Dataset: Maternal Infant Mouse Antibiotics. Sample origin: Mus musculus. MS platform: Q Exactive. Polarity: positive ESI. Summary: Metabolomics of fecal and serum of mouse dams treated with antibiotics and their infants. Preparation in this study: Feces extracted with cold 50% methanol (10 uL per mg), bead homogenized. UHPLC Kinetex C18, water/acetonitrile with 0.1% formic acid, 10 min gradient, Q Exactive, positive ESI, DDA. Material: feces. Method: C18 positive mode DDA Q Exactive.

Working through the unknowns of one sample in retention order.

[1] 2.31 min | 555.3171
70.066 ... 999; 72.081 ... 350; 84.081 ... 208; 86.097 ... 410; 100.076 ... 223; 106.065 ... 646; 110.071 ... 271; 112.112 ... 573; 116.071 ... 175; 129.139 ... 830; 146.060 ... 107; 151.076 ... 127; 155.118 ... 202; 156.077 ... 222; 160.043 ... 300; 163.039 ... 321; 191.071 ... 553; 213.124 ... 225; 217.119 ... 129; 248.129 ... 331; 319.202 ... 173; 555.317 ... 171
Tentative composition C30H43N4O6+.
Structure candidates for C30H42N4O6 [M+H]+, most likely first: COc1ccc(C=CC(=O)N(CCCN)CCCCN(CCCN)C(=O)C=Cc2ccc(O)c(O)c2)cc1OC (in silico) 7% | COc1ccc(C=CC(=O)NCCCNCCCCNCCCNC(=O)C=Cc2ccc(O)c(O)c2)cc1OC (in silico) 3% | not listed 90%
Peaks: m/z 70.066 C4H8N+ | m/z 72.081 C4H10N+ | m/z 84.081 C5H10N+ | m/z 86.097 C5H12N+ | m/z 100.076 C5H10NO+ | m/z 106.065 C7H8N+ | m/z 110.071 C5H8N3+ | m/z 112.112 C7H14N+ | m/z 116.071 C5H10NO2+ | m/z 129.139 C7H17N2+ | m/z 146.060 C9H8NO+ | m/z 151.076 C9H11O2+ | m/z 155.118 C8H15N2O+ | m/z 156.077 C6H10N3O2+ | m/z 163.039 C9H7O3+ | m/z 191.071 C11H11O3+ | m/z 213.124 C10H17N2O3+ | m/z 217.119 C9H17N2O4+ | m/z 248.129 C14H18NO3+ | m/z 319.202 C18H27N2O3+ | m/z 555.317 C30H43N4O6+ precursor

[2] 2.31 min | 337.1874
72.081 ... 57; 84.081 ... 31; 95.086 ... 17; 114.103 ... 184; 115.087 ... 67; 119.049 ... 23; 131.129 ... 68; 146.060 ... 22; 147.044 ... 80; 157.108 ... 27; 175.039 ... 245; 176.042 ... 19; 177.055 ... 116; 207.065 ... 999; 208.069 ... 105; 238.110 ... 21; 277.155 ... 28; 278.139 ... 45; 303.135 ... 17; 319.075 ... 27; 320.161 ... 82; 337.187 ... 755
[M+H]+ of C16H24N4O4; probably Sinapoylagmatine, COc1cc(C=CC(=O)NCCCCN=C(N)N)cc(OC)c1O or a near isomer.
Structure candidates for C16H24N4O4 [M+H]+, most likely first: Sinapoylagmatine, COc1cc(C=CC(=O)NCCCCN=C(N)N)cc(OC)c1O 33% | not listed 67%
Peaks: m/z 72.081 C4H10N+ | m/z 114.103 C5H12N3+ | m/z 115.087 C5H11N2O+ | m/z 131.129 C5H15N4+ | m/z 147.044 C9H7O2+ (C7H18N4O2 lost) | m/z 175.039 C10H7O3+ (C6H18N4O lost) | m/z 177.055 C10H9O3+ (C6H16N4O lost) | m/z 207.065 C11H11O4+ (C5H14N4 lost) | m/z 278.139 C15H20NO4+ (CH5N3 lost) | m/z 320.161 C16H22N3O4+ (NH3 lost) | m/z 337.187 C16H25N4O4+ precursor

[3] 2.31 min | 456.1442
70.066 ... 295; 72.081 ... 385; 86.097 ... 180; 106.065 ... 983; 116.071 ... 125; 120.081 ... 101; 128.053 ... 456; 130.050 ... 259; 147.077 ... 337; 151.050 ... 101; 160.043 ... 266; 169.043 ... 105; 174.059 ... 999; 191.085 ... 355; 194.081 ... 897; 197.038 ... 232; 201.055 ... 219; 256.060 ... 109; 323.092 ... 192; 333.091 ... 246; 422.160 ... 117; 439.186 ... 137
Ranked ion formulas (unconfirmed): C19H26N3O8S+ (94% of fragment height). The first would be C19H25N3O8S as [M+H]+. If C19H26N3O8S+: fragments: 333.091 C16H17N2O4S+, 323.092 C11H19N2O7S+, 194.081 C10H12NO3+, 174.059 C7H12NO2S+, 169.043 C7H9N2OS+, 160.043 C6H10NO2S+, 151.050 C7H7N2O2+, 147.077 C5H11N2O3+, 130.050 C5H8NO3+, 128.053 C6H10NS+, 120.081 C8H10N+, 116.071 C5H10NO2+, 106.065 C7H8N+, 86.097 C5H12N+, 72.081 C4H10N+, 70.066 C4H8N+.

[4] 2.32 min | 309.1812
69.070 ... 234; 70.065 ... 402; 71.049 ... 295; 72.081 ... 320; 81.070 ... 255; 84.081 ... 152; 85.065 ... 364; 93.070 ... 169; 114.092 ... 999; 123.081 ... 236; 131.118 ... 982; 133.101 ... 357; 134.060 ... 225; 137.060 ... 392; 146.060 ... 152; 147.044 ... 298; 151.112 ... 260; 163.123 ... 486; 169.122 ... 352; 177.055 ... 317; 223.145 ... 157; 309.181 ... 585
Ion C16H25N2O4+, likely [M+H]+ of C16H24N2O4; structure open. This scan alone may not settle the call.
Structure candidates for C16H24N2O4 [M+H]+, most likely first: COc1cc(CCC(=O)NCCCCNC(C)=O)ccc1O (in silico) 10% | not listed 90%
Peaks: m/z 69.070 C5H9+ | m/z 70.065 C4H8N+ | m/z 71.049 C4H7O+ | m/z 72.081 C4H10N+ | m/z 81.070 C6H9+ | m/z 84.081 C5H10N+ | m/z 85.065 C5H9O+ | m/z 93.070 C7H9+ | m/z 114.092 C6H12NO+ (C10H13NO3 lost) | m/z 123.081 C8H11O+ (C8H14N2O3 lost) | m/z 131.118 C6H15N2O+ (C10H10O3 lost) | m/z 133.101 C10H13+ (C6H12N2O4 lost) | m/z 134.060 C8H8NO+ (C8H17NO3 lost) | m/z 137.060 C8H9O2+ (C8H16N2O2 lost) | m/z 146.060 C9H8NO+ (C7H17NO3 lost) | m/z 147.044 C9H7O2+ (C7H18N2O2 lost) | m/z 151.112 C10H15O+ (C6H10N2O3 lost) | m/z 163.123 C10H15N2+ (C6H10O4 lost) | m/z 169.122 C10H17O2+ (C6H8N2O2 lost) | m/z 177.055 C10H9O3+ (C6H16N2O lost) | m/z 223.145 C12H19N2O2+ (C4H6O2 lost) | m/z 309.181 C16H25N2O4+ precursor

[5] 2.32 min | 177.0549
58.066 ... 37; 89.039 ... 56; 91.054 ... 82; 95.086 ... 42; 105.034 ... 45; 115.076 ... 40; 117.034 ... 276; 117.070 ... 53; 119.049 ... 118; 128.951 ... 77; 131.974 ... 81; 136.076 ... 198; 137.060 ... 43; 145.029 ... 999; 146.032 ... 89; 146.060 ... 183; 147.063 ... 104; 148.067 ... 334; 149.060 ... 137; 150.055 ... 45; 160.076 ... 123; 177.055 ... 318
Ion C10H9O3+, likely [M+H]+ of C10H8O3; structure open.
Peaks: m/z 89.039 C7H5+ (C3H4O3 lost) | m/z 91.054 C7H7+ (C3H2O3 lost) | m/z 105.034 C7H5O+ (C3H4O2 lost) | m/z 117.034 C8H5O+ (C2H4O2 lost) | m/z 119.049 C8H7O+ (C2H2O2 lost) | m/z 145.029 C9H5O2+ (CH4O lost) | m/z 149.060 C9H9O2+ (CO lost) | m/z 177.055 C10H9O3+ precursor

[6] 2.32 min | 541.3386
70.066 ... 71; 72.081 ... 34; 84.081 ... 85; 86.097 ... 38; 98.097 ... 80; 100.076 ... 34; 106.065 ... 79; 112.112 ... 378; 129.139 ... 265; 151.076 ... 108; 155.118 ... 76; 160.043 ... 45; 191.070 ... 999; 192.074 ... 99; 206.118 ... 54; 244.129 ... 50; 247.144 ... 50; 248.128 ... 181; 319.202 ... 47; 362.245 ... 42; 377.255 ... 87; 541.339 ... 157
Ion C30H45N4O5+, likely [M+H]+ of C30H44N4O5; structure open.
Peaks: m/z 70.066 C4H8N+ | m/z 84.081 C5H10N+ | m/z 98.097 C6H12N+ | m/z 106.065 C7H8N+ | m/z 112.112 C7H14N+ | m/z 129.139 C7H17N2+ | m/z 151.076 C9H11O2+ | m/z 155.118 C8H15N2O+ | m/z 191.070 C11H11O3+ | m/z 206.118 C12H16NO2+ | m/z 244.129 C10H18N3O4+ | m/z 247.144 C14H19N2O2+ | m/z 248.128 C14H18NO3+ | m/z 319.202 C18H27N2O3+ | m/z 362.245 C20H32N3O3+ (C10H13NO2 lost) | m/z 377.255 C20H33N4O3+ (C10H12O2 lost) | m/z 541.339 C30H45N4O5+ precursor

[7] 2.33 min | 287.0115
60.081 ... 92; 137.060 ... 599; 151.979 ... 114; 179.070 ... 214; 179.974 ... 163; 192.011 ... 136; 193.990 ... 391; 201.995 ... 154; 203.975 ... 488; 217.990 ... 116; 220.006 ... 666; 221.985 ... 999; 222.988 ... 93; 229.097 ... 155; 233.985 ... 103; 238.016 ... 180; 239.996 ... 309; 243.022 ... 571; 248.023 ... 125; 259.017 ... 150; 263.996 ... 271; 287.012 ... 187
Reads as metal adduct ion.

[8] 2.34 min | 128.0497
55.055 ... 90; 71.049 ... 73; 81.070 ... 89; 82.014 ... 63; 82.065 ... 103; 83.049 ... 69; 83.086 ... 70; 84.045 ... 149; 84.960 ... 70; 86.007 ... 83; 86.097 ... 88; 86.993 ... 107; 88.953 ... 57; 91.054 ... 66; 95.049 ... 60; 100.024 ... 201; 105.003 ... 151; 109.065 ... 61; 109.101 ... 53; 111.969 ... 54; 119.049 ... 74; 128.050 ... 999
Tentative composition C9H6N+. This ion alone may not settle the call.

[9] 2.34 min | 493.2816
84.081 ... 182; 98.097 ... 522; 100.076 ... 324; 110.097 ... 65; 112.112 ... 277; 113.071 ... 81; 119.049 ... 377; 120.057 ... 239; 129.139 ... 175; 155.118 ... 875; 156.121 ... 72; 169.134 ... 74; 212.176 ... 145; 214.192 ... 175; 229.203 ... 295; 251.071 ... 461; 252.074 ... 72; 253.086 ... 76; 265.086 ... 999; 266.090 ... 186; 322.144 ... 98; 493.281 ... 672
[M+H]+ of C28H36N4O4; a weak lead is O=C1C2c3cc(ccc3OC2c2ccc(O)cc2)C2CC(O)=NCCCN1CCCCNCCCN2 or something close to it.
Structure candidates for C28H36N4O4 [M+H]+, most likely first: O=C1C2c3cc(ccc3OC2c2ccc(O)cc2)C2CC(O)=NCCCN1CCCCNCCCN2 35% | O=C1CC2NCCCNCCCCN(CCCN1)C(=O)C=Cc1ccc(O)c(c1)Oc1ccc2cc1 12% | O=C1CC2NCCCNCCCCN(CCCN1)C(=O)C1c3c(cccc32)OC1c1ccc(O)cc1 11% | O=C1CC2NCCCCNCCCN(CCCN1)C(=O)C1c3cc2ccc3OC1c1ccc(O)cc1 6% | not listed 36%
Peaks: m/z 84.081 C5H10N+ | m/z 98.097 C6H12N+ | m/z 100.076 C5H10NO+ | m/z 110.097 C7H12N+ | m/z 112.112 C7H14N+ | m/z 113.071 C5H9N2O+ | m/z 119.049 C8H7O+ | m/z 120.057 C8H8O+• | m/z 129.139 C7H17N2+ | m/z 155.118 C8H15N2O+ | m/z 169.134 C9H17N2O+ | m/z 212.176 C11H22N3O+ | m/z 214.192 C11H24N3O+ | m/z 229.203 C11H25N4O+ | m/z 251.071 C16H11O3+ | m/z 253.086 C16H13O3+ | m/z 265.086 C17H13O3+ | m/z 322.144 C20H20NO3+ (C8H17N3O lost) | m/z 493.281 C28H37N4O4+ precursor

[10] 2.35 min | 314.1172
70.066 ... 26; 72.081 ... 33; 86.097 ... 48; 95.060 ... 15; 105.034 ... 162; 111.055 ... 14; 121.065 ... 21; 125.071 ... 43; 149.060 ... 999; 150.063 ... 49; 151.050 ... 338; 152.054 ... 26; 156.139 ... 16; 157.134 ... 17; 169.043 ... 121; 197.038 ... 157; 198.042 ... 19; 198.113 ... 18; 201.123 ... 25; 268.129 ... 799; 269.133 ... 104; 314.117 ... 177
Ranked ion formulas (unconfirmed): C13H20N3O4S+ (90% of fragment height). The first would be C13H19N3O4S as [M+H]+. If C13H20N3O4S+: peaks explained: 268.129 C12H18N3O4+, 197.038 C8H9N2O2S+, 169.043 C7H9N2OS+, 151.050 C7H7N2O2+, 149.060 C9H9O2+, 125.071 C6H9N2O+, 105.034 C7H5O+, 86.097 C5H12N+.

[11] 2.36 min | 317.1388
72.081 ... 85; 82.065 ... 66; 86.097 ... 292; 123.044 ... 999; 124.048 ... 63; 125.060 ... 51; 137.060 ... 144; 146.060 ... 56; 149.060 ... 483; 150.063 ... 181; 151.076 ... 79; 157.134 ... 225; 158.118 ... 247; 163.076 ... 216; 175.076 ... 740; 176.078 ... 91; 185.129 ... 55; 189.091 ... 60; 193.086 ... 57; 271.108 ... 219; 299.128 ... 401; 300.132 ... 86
Losses from the precursor: H2O to 299.128. Fragments with one fitting formula: 158.118 C8H16NO2+, 157.134 C8H17N2O+, 151.076 C9H11O2+, 137.060 C8H9O2+, 125.060 C7H9O2+, 123.044 C7H7O2+, 86.097 C5H12N+, 82.065 C5H8N+, 72.081 C4H10N+. Often a marker: 86.097 (leucine or isoleucine immonium); isomers are possible.

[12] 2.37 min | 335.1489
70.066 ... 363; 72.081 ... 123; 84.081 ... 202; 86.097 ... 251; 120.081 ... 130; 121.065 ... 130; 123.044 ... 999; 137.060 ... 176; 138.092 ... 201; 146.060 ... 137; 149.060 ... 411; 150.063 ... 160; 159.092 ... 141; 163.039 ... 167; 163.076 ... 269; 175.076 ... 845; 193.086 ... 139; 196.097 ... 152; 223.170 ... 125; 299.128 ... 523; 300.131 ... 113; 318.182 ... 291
Losses from the precursor: 2 H2O to 299.128. Fragments with one fitting formula: 159.092 C10H11N2+, 146.060 C9H8NO+, 138.092 C8H12NO+, 137.060 C8H9O2+, 123.044 C7H7O2+, 121.065 C8H9O+, 120.081 C8H10N+, 86.097 C5H12N+, 84.081 C5H10N+, 72.081 C4H10N+, 70.066 C4H8N+. Often a marker: 86.097 (leucine or isoleucine immonium), 84.081 (lysine or pipecolate immonium), 70.066 (proline immonium); isomers are possible.

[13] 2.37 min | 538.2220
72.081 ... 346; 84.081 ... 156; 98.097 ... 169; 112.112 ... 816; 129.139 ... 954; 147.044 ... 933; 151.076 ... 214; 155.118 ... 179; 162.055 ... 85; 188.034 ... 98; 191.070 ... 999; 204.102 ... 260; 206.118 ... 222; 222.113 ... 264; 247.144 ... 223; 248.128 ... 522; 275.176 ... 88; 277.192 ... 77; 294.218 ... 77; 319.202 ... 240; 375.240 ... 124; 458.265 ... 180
Ion C25H36N3O8S+, likely [M+H]+ of C25H35N3O8S; structure open. This scan alone may not settle the call.
Peaks: m/z 72.081 C4H10N+ | m/z 84.081 C5H10N+ | m/z 98.097 C6H12N+ | m/z 112.112 C7H14N+ | m/z 129.139 C7H17N2+ | m/z 147.044 C9H7O2+ | m/z 151.076 C9H11O2+ | m/z 155.118 C8H15N2O+ | m/z 162.055 C9H8NO2+ | m/z 191.070 C11H11O3+ | m/z 204.102 C12H14NO2+ | m/z 206.118 C12H16NO2+ | m/z 222.113 C12H16NO3+ | m/z 247.144 C14H19N2O2+ | m/z 248.128 C14H18NO3+ | m/z 275.176 C16H23N2O2+ | m/z 277.192 C16H25N2O2+ | m/z 294.218 C16H28N3O2+ | m/z 319.202 C18H27N2O3+ | m/z 458.265 C25H36N3O5+ (SO3 lost)

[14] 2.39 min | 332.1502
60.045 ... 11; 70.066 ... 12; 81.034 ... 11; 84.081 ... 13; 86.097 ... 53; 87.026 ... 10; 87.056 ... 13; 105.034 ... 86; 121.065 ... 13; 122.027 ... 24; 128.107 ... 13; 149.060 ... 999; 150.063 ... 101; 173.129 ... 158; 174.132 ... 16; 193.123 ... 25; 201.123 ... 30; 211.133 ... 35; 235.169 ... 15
[M+NH4]+ of C18H18O5; probably Diethylene glycol dibenzoate, O=C(OCCOCCOC(=O)c1ccccc1)c1ccccc1 or a near isomer.
Structure candidates for C18H18O5 [M+NH4]+, most likely first: Diethylene glycol dibenzoate, O=C(OCCOCCOC(=O)c1ccccc1)c1ccccc1 47% | not listed 53%
Peaks: m/z 105.034 C7H5O+ | m/z 149.060 C9H9O2+ (C9H13NO3 lost)

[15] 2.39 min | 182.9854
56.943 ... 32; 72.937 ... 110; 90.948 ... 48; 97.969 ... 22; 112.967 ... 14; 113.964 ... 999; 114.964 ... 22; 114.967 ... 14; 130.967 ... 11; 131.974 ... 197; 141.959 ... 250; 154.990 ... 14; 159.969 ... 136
Reads as inorganic or metal-containing ion.

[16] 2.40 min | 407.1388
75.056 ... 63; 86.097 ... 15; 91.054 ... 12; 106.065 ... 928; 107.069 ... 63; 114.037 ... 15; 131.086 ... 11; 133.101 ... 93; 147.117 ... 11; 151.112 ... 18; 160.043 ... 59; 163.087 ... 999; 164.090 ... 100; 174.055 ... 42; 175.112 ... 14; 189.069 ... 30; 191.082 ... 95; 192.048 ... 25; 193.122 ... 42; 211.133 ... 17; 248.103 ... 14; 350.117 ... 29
[M+H]+ of C18H22N4O5S; a weak lead is CNC(=O)NC(C(=O)NC1C(=O)N2C1SC(C)(C)C2C(=O)O)c1ccccc1 or something close to it.
Structure candidates for C18H22N4O5S [M+H]+, most likely first: CC1(C)SC2C(NC(=O)C(NC(=O)CN)c3ccccc3)C(=O)N2C1C(=O)O 30% | CNC(=O)NC(C(=O)NC1C(=O)N2C1SC(C)(C)C2C(=O)O)c1ccccc1 11% | not listed 59%
Peaks: m/z 75.056 C2H7N2O+ | m/z 106.065 C7H8N+ | m/z 133.101 C10H13+ | m/z 160.043 C6H10NO2S+ | m/z 163.087 C9H11N2O+ | m/z 174.055 C10H8NO2+ | m/z 191.082 C10H11N2O2+ | m/z 193.122 C12H17O2+

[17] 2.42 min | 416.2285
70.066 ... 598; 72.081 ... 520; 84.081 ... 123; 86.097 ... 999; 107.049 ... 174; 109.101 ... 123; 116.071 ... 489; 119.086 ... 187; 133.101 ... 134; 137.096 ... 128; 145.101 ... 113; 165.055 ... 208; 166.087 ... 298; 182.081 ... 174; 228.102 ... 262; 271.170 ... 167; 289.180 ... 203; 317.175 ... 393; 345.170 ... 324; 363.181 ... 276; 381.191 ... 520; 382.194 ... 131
Tentative composition C20H34NO8+.
Peaks: m/z 107.049 C7H7O+ | m/z 109.101 C8H13+ | m/z 119.086 C9H11+ | m/z 133.101 C10H13+ | m/z 137.096 C9H13O+ | m/z 145.101 C11H13+ | m/z 165.055 C9H9O3+ | m/z 166.087 C9H12NO2+ | m/z 182.081 C9H12NO3+ | m/z 228.102 C14H14NO2+ (C6H20O6 lost) | m/z 271.170 C18H23O2+ (C2H11NO6 lost) | m/z 289.180 C18H25O3+ (C2H9NO5 lost) | m/z 317.175 C19H25O4+ (CH9NO4 lost) | m/z 345.170 C20H25O5+ (H9NO3 lost) | m/z 363.181 C20H27O6+ (2 H2O + NH3 lost) | m/z 381.191 C20H29O7+ (H2O + NH3 lost)

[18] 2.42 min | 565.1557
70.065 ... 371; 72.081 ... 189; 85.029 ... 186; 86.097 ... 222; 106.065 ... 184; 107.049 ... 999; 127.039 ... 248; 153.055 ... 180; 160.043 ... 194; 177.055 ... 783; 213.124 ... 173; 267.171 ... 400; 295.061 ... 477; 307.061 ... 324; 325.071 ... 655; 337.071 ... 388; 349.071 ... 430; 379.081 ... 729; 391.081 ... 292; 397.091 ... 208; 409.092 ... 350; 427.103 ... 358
Fragments with one fitting formula: 153.055 C8H9O3+, 127.039 C6H7O3+, 107.049 C7H7O+, 106.065 C7H8N+, 86.097 C5H12N+, 85.029 C4H5O2+, 72.081 C4H10N+, 70.065 C4H8N+. Often a marker: 86.097 (leucine or isoleucine immonium), 70.065 (proline immonium); isomers are possible.

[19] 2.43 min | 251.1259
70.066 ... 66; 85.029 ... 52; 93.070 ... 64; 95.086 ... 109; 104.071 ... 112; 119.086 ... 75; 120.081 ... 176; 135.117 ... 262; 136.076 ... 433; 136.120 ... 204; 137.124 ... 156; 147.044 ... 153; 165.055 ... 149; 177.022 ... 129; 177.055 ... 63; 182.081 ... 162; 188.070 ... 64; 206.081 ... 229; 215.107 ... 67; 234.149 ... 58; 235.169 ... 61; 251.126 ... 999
Fragments with one fitting formula: 135.117 C10H15+, 120.081 C8H10N+, 104.071 C4H10NO2+, 95.086 C7H11+, 93.070 C7H9+, 85.029 C4H5O2+, 70.066 C4H8N+. Often a marker: 120.081 (phenylalanine immonium), 70.066 (proline immonium); isomers are possible.

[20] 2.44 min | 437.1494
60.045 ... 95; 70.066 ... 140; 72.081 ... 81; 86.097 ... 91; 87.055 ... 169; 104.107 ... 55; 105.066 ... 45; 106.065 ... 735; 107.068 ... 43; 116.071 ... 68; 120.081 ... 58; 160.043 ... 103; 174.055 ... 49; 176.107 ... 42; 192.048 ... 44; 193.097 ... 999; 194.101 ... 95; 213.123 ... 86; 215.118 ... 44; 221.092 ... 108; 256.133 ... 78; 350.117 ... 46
Ranked ion formulas (unconfirmed): C19H25N4O6S+ (100% of fragment height). The first would be C19H24N4O6S as [M+H]+. If C19H25N4O6S+: fragment formulas: 350.117 C16H20N3O4S+, 221.092 C11H13N2O3+, 215.118 C13H15N2O+, 213.123 C10H17N2O3+, 193.097 C10H13N2O2+, 192.048 C10H10NOS+, 176.107 C11H14NO+, 174.055 C10H8NO2+, 160.043 C6H10NO2S+, 120.081 C8H10N+, 116.071 C5H10NO2+, 106.065 C7H8N+, 105.066 C3H9N2O2+, 104.107 C5H14NO+, 87.055 C3H7N2O+, 86.097 C5H12N+, 72.081 C4H10N+, 70.066 C4H8N+, 60.045 C2H6NO+.

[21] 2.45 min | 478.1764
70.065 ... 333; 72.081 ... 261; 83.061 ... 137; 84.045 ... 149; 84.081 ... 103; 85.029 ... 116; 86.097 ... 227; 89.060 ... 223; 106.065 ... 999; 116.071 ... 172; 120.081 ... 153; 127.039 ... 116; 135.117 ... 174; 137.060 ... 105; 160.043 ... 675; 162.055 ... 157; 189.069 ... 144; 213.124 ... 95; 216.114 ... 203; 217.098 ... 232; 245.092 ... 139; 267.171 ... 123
Ranked ion formulas (unconfirmed): C21H28N5O6S+ (100% of fragment height). The first would be C21H27N5O6S as [M+H]+. If C21H28N5O6S+: peaks explained: 267.171 C14H23N2O3+, 217.098 C12H13N2O2+, 216.114 C12H14N3O+, 213.124 C10H17N2O3+, 189.069 C7H13N2O2S+, 162.055 C9H8NO2+, 160.043 C6H10NO2S+, 137.060 C8H9O2+, 135.117 C10H15+, 127.039 C6H7O3+, 120.081 C8H10N+, 116.071 C5H10NO2+, 106.065 C7H8N+, 86.097 C5H12N+, 85.029 C4H5O2+, 84.081 C5H10N+, 84.045 C4H6NO+, 83.061 C4H7N2+, 72.081 C4H10N+, 70.065 C4H8N+.

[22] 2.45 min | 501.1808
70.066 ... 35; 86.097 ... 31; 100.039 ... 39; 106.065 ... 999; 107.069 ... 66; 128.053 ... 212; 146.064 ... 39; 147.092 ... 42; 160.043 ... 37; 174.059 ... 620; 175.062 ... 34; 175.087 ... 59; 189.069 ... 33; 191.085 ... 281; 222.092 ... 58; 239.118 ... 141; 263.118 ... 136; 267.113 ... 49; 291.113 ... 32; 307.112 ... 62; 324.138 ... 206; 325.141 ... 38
Fragments with one fitting formula: 106.065 C7H8N+. Ranked ion formulas (unconfirmed): C24H29N4O6S+ (97% of fragment height).
